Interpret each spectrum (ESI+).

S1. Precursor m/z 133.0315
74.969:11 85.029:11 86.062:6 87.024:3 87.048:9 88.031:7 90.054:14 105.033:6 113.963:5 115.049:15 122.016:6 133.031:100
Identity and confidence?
Losses from the precursor: CH4S to 85.029. No confident formula. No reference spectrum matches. Observed at 0.3 min.

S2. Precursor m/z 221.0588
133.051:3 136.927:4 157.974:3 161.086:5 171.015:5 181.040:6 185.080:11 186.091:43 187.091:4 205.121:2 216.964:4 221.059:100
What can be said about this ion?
Likely formula C10H9ClN4 ([M+H]+, ion C10H10ClN4+). This scan alone may not settle the call. (p = 0.84). Observed at 0.3 min.
Possible structures for C10H9ClN4 [M+H]+ (probability): 4-N-(6-chloropyridazin-3-yl)benzene-1,4-diamine, Nc1ccc(Nc2ccc(Cl)nn2)cc1 0.07 | Nc1ccc(Nc2nccc(Cl)n2)cc1 (in silico) 0.06 | not listed 0.87

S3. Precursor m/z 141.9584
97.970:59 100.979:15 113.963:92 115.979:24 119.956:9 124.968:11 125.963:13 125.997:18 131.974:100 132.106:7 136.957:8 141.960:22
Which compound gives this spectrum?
Reads as inorganic or metal-containing ion. (p = 0.80). Observed at 0.4 min.

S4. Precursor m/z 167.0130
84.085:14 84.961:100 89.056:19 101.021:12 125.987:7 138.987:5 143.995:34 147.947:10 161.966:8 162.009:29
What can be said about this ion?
Likely manganese adduct ion: MnC6H10NO+. (p = 0.63). Observed at 0.5 min.

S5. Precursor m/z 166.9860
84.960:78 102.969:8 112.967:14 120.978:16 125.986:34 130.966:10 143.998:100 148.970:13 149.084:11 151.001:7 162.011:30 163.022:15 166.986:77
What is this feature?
Reads as inorganic or metal-containing ion. (p = 0.80). Observed at 2.0 min.

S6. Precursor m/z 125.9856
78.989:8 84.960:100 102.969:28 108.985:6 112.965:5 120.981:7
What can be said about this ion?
Likely calcium adduct ion: CaC3H4NO2+. This scan alone may not settle the call. (p = 0.72). Observed at 2.6 min.

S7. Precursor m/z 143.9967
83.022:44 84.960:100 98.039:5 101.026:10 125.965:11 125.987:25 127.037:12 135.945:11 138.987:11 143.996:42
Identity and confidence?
Reads as inorganic or metal-containing ion. (p = 0.80). Observed at 2.6 min.

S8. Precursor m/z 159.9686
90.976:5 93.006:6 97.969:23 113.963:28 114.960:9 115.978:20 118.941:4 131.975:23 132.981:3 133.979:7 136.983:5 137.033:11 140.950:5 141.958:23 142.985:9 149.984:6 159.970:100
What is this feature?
Reads as inorganic or metal-containing ion. (p = 0.80). Observed at 2.6 min.

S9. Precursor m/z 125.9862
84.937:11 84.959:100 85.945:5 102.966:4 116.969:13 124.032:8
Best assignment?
Likely calcium adduct ion: CaC3H4NO2+. (p = 0.65). Observed at 3.4 min.

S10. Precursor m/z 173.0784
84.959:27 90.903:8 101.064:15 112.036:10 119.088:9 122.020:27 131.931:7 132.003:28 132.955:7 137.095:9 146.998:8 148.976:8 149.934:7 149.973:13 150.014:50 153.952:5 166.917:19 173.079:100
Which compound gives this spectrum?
Ion formula probably C6H14NaO4+. This spectrum alone may not be enough to confirm it. Much of the strong signal is not assigned to this ion. Observed at 3.6 min.

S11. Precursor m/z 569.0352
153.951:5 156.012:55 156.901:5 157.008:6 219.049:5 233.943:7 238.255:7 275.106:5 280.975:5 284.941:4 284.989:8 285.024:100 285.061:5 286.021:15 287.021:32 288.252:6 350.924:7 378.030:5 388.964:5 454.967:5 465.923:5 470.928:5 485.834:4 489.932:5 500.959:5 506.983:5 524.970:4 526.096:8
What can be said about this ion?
Tentatively Sulfaclozine, Nc1ccc(S(=O)(=O)Nc2cncc(Cl)n2)cc1 or a related isomer (C10H9ClN4O2S, [2M+H]+). This ion alone may not settle the call. (p = 0.64). Observed at 4.0 min.

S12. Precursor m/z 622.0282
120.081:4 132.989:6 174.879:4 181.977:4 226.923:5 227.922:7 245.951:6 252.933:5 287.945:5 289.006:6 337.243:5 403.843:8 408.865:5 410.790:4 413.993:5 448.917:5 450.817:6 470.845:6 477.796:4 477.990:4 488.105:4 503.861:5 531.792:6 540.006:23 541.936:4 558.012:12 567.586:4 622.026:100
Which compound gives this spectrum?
Losses from the precursor: CH2O2 + H2O to 558.012. No confident formula. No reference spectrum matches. Observed at 4.6 min.

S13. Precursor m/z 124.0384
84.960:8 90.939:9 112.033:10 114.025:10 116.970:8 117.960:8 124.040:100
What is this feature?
Ion formula probably C6H6NO2+. This scan alone may not settle the call. Observed at 6.2 min.

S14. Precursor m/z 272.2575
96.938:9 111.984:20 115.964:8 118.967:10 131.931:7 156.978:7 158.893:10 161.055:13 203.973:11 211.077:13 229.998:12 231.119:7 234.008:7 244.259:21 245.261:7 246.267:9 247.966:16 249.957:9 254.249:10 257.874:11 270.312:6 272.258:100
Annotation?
Ion formula probably C16H34NO2+. This scan alone may not settle the call. Observed at 8.7 min.

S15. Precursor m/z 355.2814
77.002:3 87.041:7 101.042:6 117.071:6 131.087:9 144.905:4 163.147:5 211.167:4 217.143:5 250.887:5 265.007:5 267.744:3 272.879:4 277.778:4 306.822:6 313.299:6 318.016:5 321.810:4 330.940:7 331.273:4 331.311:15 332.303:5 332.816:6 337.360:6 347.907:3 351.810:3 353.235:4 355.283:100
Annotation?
No confident formula. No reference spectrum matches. Observed at 9.4 min.

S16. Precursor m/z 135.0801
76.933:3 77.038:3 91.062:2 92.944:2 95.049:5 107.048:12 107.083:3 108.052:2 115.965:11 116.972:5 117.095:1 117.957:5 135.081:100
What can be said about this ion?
Losses from the precursor: C2H4 to 107.048. Likely formula C9H10O ([M+H]+, ion C9H11O+). Observed at 9.6 min.

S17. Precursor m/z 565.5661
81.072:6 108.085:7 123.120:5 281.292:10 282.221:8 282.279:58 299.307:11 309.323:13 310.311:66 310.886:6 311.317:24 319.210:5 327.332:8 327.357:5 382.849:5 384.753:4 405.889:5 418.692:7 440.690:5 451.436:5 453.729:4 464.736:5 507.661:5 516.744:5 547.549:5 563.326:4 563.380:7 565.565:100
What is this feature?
Likely formula C36H72N2O2 ([M+H]+, ion C36H73N2O2+). (p = 0.70). Observed at 11.1 min.
Possible structures for C36H72N2O2 [M+H]+ (probability): N-[2-(hexadecanoylamino)ethyl]octadecanamide, CCCCCCCCCCCCCCCCCC(=O)NCCNC(=O)CCCCCCCCCCCCCCC 0.20 | N-[4-(hexadecanoylamino)butyl]hexadecanamide, CCCCCCCCCCCCCCCC(=O)NCCCCNC(=O)CCCCCCCCCCCCCCC 0.10 | not listed 0.70

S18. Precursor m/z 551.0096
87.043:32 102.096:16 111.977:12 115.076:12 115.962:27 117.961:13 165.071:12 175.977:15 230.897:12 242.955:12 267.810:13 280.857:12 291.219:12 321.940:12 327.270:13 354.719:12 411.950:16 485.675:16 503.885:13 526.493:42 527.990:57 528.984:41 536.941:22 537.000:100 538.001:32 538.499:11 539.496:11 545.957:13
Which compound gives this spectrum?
No confident formula. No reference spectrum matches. Observed at 11.4 min.

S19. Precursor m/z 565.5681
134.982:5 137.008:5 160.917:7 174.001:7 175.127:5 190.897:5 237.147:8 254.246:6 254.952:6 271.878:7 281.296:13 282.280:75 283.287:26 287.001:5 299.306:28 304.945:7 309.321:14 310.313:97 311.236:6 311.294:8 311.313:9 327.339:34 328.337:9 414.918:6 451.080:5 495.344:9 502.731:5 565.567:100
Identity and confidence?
Peaks explained: 310.313 C20H40NO+, 282.280 C18H36NO+. Tentatively N-[2-(hexadecanoylamino)ethyl]octadecanamide, CCCCCCCCCCCCCCCCCC(=O)NCCNC(=O)CCCCCCCCCCCCCCC or a related isomer (C36H72N2O2, [M+H]+). (p = 0.52). Observed at 11.6 min.
Possible structures for C36H72N2O2 [M+H]+ (probability): N-[2-(hexadecanoylamino)ethyl]octadecanamide, CCCCCCCCCCCCCCCCCC(=O)NCCNC(=O)CCCCCCCCCCCCCCC 0.40 | not listed 0.60

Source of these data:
Organism or sample type: Mus musculus
Instrument: maXis
Sample: treatment: saline, no Streptococcus; material: urine
Project: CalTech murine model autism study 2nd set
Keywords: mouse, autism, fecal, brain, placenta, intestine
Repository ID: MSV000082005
